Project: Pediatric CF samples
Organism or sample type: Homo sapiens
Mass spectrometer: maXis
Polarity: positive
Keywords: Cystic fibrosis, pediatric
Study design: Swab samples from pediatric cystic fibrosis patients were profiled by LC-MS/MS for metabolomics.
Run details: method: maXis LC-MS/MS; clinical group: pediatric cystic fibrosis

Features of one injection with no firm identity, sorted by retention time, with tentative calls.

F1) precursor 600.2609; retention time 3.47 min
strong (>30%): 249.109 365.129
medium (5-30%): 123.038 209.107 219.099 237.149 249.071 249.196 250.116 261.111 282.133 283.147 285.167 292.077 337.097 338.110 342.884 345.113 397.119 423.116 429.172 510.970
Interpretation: Ion formula C28H42NO13+; adduct and structure open. This scan alone may not settle the call. Much of the strong signal is not assigned to this ion.

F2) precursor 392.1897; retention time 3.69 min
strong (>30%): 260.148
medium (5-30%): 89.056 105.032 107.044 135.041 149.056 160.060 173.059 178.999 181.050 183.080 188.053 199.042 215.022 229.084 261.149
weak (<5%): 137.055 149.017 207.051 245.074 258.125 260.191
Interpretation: Ion formula probably C18H26N5O5+. This scan alone may not settle the call. (p = 0.73).
Annotated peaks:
135.041 = C3H7N2O4+
137.055 = C3H9N2O4+
149.056 = C4H9N2O4+
173.059 = C11H9O2+
183.080 = C13H11O+
207.051 = C8H7N4O3+
229.084 = C12H11N3O2+•
260.148 = C12H22NO5+
Structure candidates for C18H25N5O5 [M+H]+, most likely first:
12% CCCCCC(O)c1cnc2c3ncn(C4OC(CO)C(O)C4O)c3ncn12 (in silico)
7% CCCCCC(O)C#Cc1nc(N)c2ncn(C3OC(CO)C(O)C3O)c2n1
81% other

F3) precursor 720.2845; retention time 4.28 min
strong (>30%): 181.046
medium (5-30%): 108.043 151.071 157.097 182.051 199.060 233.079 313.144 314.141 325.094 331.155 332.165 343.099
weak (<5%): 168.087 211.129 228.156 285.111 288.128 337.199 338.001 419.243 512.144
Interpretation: Ion formula probably C35H46NO15+. This scan alone may not settle the call. Much of the strong signal is not assigned to this ion.

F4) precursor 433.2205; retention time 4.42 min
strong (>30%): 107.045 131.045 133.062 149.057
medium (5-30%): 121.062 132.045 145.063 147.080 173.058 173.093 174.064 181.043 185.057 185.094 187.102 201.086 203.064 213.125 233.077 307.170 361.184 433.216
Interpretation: Ion formula C24H33O7+; adduct and structure open. This scan alone may not settle the call. Much of the strong signal is not assigned to this ion.

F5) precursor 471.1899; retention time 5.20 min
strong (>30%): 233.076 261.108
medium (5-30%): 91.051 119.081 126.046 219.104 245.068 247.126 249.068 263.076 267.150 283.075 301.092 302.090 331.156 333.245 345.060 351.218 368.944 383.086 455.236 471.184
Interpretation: Low-mass fragments fit 119.081 C4H11N2O2+. Formula: undetermined. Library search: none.

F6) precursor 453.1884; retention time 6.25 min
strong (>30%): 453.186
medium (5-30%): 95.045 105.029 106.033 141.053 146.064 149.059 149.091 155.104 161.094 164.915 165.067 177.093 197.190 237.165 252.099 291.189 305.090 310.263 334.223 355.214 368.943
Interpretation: Ion formula probably C24H30NaO7+. This ion alone may not settle the call.

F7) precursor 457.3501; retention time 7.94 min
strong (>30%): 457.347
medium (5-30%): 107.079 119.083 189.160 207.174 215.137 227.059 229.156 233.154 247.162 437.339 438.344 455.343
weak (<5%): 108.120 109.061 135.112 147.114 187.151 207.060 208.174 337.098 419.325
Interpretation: Low-mass fragments fit 135.112 C5H15N2O2+. Formula: undetermined. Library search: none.

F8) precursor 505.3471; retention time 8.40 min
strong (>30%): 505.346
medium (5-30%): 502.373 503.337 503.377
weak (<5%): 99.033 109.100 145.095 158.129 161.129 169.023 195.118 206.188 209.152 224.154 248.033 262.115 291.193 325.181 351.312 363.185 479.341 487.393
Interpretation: Ion formula probably C28H50NaO6+. This ion alone may not settle the call.
